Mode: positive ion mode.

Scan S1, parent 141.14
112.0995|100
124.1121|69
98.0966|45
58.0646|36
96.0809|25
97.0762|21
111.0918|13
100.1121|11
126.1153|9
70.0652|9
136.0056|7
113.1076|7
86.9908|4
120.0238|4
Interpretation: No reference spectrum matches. No confident formula. Fragments with one fitting formula: 124.1121 C8H14N+, 113.1076 C6H13N2+, 111.0918 C6H11N2+, 100.1121 C6H14N+, 98.0966 C6H12N+, 97.0762 C5H9N2+, 96.0809 C6H10N+, 70.0652 C4H8N+, 58.0646 C3H8N+. RT = 56.5 min

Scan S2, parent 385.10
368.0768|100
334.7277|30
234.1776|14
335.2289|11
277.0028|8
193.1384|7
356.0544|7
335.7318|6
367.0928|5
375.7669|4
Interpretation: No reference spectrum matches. No confident formula. RT = 56.7 min

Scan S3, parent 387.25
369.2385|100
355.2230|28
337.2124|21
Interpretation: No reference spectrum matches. No confident formula. RT = 56.9 min

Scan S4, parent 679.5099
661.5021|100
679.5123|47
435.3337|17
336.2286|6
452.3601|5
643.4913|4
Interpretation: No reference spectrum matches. No confident formula. RT = 56.9 min

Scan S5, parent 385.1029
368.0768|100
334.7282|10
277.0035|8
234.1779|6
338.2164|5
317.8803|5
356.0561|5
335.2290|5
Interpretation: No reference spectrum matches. No confident formula. RT = 57.3 min

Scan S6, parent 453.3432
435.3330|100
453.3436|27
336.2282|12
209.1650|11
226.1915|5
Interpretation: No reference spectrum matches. No confident formula. RT = 57.4 min

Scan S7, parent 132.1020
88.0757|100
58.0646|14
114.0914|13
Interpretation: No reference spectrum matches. No confident formula. Fragments with one fitting formula: 88.0757 C4H10NO+, 58.0646 C3H8N+. RT = 57.7 min

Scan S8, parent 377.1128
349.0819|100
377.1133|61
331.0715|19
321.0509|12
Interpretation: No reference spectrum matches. No confident formula. RT = 58.0 min

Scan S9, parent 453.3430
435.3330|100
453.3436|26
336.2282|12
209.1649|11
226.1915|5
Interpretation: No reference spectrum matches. No confident formula. RT = 58.6 min

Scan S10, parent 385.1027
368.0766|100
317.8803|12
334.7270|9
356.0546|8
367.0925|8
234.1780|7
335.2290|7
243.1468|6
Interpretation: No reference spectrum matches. No confident formula. RT = 58.6 min

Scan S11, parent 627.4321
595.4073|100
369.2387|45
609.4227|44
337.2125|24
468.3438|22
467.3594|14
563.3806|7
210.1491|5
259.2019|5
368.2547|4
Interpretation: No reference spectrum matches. No confident formula. RT = 58.8 min

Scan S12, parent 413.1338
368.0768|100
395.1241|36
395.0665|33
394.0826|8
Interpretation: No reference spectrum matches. No confident formula. RT = 59.1 min

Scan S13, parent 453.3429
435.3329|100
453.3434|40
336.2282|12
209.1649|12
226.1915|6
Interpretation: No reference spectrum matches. No confident formula. RT = 59.2 min

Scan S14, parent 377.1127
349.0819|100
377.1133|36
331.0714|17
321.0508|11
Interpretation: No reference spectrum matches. No confident formula. RT = 59.4 min

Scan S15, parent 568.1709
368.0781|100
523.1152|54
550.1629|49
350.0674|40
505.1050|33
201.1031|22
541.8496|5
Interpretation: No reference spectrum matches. No confident formula. RT = 59.5 min

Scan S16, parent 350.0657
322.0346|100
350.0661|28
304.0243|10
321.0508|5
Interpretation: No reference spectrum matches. No confident formula. RT = 59.7 min

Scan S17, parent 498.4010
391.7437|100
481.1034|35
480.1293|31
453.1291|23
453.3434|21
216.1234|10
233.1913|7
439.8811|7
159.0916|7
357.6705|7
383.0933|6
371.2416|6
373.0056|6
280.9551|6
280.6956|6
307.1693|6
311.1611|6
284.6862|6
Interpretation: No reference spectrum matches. No confident formula. Fragments with one fitting formula: 159.0916 C10H11N2+. RT = 59.8 min

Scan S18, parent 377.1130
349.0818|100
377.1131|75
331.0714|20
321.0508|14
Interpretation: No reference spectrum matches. No confident formula. RT = 60.0 min

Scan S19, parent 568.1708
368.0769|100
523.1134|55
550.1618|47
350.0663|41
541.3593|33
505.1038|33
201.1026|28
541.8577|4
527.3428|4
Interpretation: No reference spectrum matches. No confident formula. RT = 60.1 min

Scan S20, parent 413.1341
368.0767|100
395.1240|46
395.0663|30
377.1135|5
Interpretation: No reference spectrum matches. No confident formula. RT = 60.2 min

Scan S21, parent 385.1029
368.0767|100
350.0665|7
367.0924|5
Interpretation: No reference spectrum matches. No confident formula. RT = 60.3 min

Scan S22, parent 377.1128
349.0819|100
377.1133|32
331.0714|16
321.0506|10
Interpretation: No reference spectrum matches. No confident formula. RT = 60.6 min

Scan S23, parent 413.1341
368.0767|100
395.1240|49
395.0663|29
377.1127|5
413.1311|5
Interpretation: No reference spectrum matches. No confident formula. RT = 60.8 min

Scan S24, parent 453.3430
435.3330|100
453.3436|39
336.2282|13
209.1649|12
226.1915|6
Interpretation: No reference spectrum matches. No confident formula. RT = 60.9 min

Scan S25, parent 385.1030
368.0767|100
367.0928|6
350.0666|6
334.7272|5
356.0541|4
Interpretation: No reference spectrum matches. No confident formula. RT = 60.9 min

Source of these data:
Source given for the study: environmental samples
MS platform: LTQ Orbitrap Velos Pro
Treatment: DBNPA biocide
Health: hydraulic fracturing unimpacted
Microcosm type: biotic
Material: stream water
Setting: West Elk stream
Time: day 28
Title: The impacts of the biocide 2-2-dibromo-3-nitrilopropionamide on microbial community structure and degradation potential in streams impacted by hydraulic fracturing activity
